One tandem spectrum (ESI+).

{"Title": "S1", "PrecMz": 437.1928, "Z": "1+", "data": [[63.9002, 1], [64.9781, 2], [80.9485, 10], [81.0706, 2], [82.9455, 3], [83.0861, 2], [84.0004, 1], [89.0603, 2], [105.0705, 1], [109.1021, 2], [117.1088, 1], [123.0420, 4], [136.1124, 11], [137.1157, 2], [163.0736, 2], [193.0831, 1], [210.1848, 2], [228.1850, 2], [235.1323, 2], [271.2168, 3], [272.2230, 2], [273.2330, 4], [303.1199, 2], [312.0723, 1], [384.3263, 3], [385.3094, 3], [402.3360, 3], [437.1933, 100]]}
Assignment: By mass alone: 136.1124 C9H14N+, 105.0705 C8H9+, 89.0603 C4H9O2+, 83.0861 C6H11+, 81.0706 C6H9+. Formula: undetermined. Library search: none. Elutes at 314 s.

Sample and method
MS platform: Q Exactive
Run type: standard
Material: tryptophan-conjugated bile acid standard
Dataset: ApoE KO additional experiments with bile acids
